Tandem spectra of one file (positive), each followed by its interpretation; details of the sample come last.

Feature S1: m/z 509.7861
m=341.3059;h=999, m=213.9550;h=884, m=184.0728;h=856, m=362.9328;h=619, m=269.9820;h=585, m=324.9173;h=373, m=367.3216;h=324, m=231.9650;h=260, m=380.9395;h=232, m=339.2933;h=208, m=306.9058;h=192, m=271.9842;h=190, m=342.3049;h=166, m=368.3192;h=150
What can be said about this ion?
Unknown. It comes off at 6.3 min.

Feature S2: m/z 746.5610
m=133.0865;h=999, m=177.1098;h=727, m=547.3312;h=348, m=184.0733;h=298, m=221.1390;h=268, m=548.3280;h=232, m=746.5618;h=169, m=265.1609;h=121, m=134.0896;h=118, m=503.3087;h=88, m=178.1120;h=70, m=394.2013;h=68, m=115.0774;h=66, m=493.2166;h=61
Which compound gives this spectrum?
Peaks explained: 547.3312 C24H51O13+, 133.0865 C6H13O3+. Tentative composition C37H80NO13+. Likely class: Organooxygen compounds. (p = 0.75). It comes off at 6.7 min.

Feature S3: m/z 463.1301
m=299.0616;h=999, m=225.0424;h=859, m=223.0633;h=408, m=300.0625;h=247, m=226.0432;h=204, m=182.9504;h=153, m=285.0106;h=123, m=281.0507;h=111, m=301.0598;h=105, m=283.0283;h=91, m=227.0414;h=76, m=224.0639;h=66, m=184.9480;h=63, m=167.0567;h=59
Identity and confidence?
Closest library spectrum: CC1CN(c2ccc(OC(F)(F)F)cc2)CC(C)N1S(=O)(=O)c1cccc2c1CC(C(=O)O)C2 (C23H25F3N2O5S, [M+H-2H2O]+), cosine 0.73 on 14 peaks; too weak to name it. It comes off at 7.1 min.

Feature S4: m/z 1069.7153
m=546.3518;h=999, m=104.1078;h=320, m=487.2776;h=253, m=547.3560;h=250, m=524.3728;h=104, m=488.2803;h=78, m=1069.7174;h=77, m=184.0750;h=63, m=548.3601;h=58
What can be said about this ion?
Ion formula C52H108N2NaO14P2+; adduct and structure open. Some main peaks are unassigned, so the spectrum may be mixed. It comes off at 6.4 min.

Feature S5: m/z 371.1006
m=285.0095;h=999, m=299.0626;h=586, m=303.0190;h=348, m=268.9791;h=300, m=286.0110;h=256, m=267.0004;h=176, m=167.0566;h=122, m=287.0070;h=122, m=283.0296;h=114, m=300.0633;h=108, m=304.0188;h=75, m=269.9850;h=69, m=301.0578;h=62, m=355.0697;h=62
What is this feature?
Reads as siloxane background ion. (p = 0.95). It comes off at 7.0 min.

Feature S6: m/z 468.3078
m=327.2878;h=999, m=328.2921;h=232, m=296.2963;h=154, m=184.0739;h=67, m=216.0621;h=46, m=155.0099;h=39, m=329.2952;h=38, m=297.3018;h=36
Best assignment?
Ion formula C22H47NO7P+; adduct and structure open. It comes off at 6.0 min.

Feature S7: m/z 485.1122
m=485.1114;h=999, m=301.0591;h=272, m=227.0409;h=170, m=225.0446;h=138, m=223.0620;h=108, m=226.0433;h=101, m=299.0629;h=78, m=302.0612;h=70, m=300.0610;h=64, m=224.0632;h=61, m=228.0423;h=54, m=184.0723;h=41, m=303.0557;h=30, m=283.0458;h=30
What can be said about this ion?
Tentative composition C23H21F3N2NaO3S+. This ion alone may not settle the call. (p = 0.89). It comes off at 7.1 min.

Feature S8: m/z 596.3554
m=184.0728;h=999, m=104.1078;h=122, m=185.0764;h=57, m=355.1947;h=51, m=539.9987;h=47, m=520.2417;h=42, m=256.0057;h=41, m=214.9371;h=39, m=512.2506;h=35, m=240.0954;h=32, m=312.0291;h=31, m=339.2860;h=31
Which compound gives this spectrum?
Tentative composition C28H55NO10P+. (p = 0.80). It comes off at 6.0 min.

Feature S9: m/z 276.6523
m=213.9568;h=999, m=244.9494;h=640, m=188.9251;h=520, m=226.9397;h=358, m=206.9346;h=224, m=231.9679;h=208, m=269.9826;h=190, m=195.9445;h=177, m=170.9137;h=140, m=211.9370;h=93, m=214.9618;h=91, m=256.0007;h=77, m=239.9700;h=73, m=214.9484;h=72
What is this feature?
Reads as inorganic or metal-containing ion. (p = 0.65). It comes off at 5.8 min.

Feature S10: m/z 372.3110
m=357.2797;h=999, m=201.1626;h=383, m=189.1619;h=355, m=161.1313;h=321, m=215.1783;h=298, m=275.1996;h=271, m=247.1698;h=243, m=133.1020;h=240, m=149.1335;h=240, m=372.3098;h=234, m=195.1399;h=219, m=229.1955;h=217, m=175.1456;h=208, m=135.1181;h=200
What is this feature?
Ion formula C21H42NO4+; adduct and structure open. This scan alone may not settle the call. Some main peaks are unassigned, so the spectrum may be mixed. It comes off at 5.6 min.

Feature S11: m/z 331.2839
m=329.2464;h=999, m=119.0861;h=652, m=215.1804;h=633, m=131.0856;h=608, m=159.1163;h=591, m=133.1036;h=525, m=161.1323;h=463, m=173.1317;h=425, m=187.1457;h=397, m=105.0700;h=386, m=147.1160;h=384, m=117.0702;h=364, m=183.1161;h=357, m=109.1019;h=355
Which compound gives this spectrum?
Low-mass fragments fit 131.0856 C10H11+, 117.0702 C9H9+, 105.0700 C8H9+. It comes off at 7.1 min.

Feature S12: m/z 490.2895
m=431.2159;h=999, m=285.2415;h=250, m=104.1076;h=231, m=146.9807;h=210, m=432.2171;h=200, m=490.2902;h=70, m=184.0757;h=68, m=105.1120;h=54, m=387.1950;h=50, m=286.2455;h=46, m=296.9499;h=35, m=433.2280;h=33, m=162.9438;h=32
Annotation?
A weak lead: LPC 14:0, C22H46NO7P, [M+Na]+. (p = 0.69). It comes off at 5.4 min.

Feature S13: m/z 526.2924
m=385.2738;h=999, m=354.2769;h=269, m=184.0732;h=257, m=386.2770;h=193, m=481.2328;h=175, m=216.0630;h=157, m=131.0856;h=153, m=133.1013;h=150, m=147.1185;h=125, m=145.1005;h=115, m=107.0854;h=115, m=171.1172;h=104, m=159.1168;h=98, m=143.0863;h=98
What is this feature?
Assigned ions: 385.2738 C25H37O3+, 216.0630 C5H15NO6P+, 184.0732 C5H15NO4P+. Tentative composition C27H45NO7P+. (p = 0.89). It comes off at 5.7 min.

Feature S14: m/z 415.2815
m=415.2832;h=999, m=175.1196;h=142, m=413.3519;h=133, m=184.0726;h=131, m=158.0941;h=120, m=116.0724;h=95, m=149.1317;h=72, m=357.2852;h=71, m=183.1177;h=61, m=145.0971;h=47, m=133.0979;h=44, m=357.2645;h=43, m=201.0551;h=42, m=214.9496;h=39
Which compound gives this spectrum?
Low-mass fragments fit 145.0971 C6H13N2O2+. It comes off at 5.6 min.

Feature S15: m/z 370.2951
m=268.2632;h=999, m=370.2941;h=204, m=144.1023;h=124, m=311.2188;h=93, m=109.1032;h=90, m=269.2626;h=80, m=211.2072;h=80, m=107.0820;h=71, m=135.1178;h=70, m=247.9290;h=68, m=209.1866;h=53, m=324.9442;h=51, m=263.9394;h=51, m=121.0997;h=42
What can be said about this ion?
A weak lead: CAR 14:1, C21H40NO4, [M]+. This scan alone may not settle the call. (p = 0.60). It comes off at 5.3 min.

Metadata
Species named by the depositors: Chordata
Instrument: maXis
Sample metadata: health: no disease reported; method: C18 reverse phase, ESI positive, maXis Impact HD; extract: methanol (100%); material: feces (bile acid extract); animal group: birds
Title: TEST Bile Acids
Accession: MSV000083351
